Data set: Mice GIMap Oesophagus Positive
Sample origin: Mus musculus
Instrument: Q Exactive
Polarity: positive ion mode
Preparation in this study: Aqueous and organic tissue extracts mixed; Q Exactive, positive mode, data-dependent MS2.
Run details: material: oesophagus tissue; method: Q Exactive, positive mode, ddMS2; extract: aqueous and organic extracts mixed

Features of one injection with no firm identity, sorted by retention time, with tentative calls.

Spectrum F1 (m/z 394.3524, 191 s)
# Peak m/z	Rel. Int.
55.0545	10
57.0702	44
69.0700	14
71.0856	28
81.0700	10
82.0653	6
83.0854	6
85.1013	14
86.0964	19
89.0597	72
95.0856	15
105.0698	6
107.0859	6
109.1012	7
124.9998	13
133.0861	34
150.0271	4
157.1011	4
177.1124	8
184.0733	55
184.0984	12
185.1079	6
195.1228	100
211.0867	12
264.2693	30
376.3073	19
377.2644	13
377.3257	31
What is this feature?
Neutral losses: NH3 to 377.3257. Small ions: 133.0861 C6H13O3+, 109.1012 C8H13+, 107.0859 C8H11+, 105.0698 C8H9+, 95.0856 C7H11+, 89.0597 C4H9O2+, 86.0964 C5H12N+, 85.1013 C6H13+, 83.0854 C6H11+, 82.0653 C5H8N+, 81.0700 C6H9+, 71.0856 C5H11+, 69.0700 C5H9+, 57.0702 C4H9+, 55.0545 C4H7+. Possible markers: 133.0861 (polyethylene glycol unit), 89.0597 (polyethylene glycol unit). Formula: undetermined. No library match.

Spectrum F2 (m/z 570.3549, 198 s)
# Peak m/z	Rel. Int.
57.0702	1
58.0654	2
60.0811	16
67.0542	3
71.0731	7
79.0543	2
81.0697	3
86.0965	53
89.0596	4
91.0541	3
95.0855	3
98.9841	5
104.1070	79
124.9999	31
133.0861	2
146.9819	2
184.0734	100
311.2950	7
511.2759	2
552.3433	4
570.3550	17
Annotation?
Ion formula C30H53NO7P+; adduct and structure open. Class: Glycerophospholipids.
Peaks: m/z 60.0811 C3H10N+; m/z 86.0965 C5H12N+; m/z 98.9841 H4O4P+; m/z 104.1070 C5H14NO+; m/z 124.9999 C2H6O4P+; m/z 184.0734 C5H15NO4P+; m/z 311.2950 C20H39O2+; m/z 552.3433 C30H51NO6P+; m/z 570.3550 C30H53NO7P+ (precursor)

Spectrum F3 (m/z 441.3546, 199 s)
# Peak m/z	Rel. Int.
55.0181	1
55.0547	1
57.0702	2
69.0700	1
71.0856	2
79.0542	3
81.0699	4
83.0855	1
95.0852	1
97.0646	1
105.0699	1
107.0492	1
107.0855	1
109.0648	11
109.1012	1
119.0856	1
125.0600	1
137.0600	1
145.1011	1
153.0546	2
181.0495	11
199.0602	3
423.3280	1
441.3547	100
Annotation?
[M+Na]+ of C24H50O5; a weak lead is 3-(2-hydroxy-3-octadecoxypropoxy)propane-1,2-diol, CCCCCCCCCCCCCCCCCCOCC(O)COCC(O)CO or something close to it. Class: Glycerolipids. Another ion of the same compound would help confirm this.
Peaks: m/z 55.0181 C3H3O+; m/z 55.0547 C4H7+; m/z 57.0702 C4H9+; m/z 69.0700 C5H9+; m/z 71.0856 C5H11+; m/z 79.0542 C6H7+; m/z 81.0699 C6H9+; m/z 83.0855 C6H11+; m/z 95.0852 C7H11+; m/z 97.0646 C6H9O+; m/z 105.0699 C8H9+; m/z 107.0492 C7H7O+; m/z 107.0855 C8H11+; m/z 109.0648 C7H9O+; m/z 109.1012 C8H13+; m/z 119.0856 C9H11+; m/z 125.0600 C7H9O2+; m/z 145.1011 C11H13+; m/z 441.3547 C24H50NaO5+ (precursor)

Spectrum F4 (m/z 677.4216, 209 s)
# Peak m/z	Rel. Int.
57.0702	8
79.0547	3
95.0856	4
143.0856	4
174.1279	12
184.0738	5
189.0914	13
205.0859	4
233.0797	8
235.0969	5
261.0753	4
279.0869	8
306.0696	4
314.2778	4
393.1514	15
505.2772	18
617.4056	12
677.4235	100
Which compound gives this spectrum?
Small ions: 174.1279 C12H16N+, 143.0856 C11H11+, 95.0856 C7H11+, 79.0547 C6H7+, 57.0702 C4H9+. Formula: undetermined. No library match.

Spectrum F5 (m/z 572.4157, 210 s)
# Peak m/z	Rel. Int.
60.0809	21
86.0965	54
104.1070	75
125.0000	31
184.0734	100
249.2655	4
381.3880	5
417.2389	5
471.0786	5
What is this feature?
Small ions: 104.1070 C5H14NO+, 86.0965 C5H12N+, 60.0809 C3H10N+. Possible markers: 104.1070 (choline). Formula: undetermined. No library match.

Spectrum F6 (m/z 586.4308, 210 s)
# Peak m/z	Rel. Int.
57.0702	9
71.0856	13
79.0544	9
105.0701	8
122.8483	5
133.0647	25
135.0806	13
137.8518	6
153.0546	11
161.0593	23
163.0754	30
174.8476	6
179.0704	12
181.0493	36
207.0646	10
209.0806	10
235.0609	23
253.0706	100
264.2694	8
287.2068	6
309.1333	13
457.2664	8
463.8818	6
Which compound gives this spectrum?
Likely formula C32H56O8 ([M+NH4]+, ion C32H60NO8+).
Peaks: m/z 57.0702 C4H9+; m/z 71.0856 C5H11+; m/z 79.0544 C6H7+; m/z 105.0701 C8H9+; m/z 133.0647 C9H9O+; m/z 135.0806 C9H11O+; m/z 153.0546 C8H9O3+; m/z 161.0593 C10H9O2+; m/z 163.0754 C10H11O2+; m/z 179.0704 C10H11O3+; m/z 181.0493 C9H9O4+; m/z 207.0646 C11H11O4+; m/z 209.0806 C11H13O4+; m/z 235.0609 C12H11O5+; m/z 253.0706 C12H13O6+; m/z 264.2694 C18H34N+; m/z 309.1333 C16H21O6+

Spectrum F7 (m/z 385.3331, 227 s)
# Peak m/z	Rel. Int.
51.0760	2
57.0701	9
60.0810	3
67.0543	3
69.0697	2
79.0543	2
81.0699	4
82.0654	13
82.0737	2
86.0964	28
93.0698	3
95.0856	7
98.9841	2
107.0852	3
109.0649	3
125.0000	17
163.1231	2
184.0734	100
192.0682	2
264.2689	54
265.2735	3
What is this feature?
Small ions: 95.0856 C7H11+, 86.0964 C5H12N+, 82.0654 C5H8N+, 57.0701 C4H9+. Formula: undetermined. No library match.

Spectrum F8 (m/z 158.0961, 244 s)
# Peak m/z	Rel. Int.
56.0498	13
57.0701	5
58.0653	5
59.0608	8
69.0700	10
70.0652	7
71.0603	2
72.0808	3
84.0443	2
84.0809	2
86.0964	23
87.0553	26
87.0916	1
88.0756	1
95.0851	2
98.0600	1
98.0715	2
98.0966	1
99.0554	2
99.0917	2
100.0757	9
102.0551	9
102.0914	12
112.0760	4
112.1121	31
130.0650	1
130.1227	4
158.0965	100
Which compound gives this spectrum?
Ion formula C11H12N+; adduct and structure open. May be an in-source fragment.
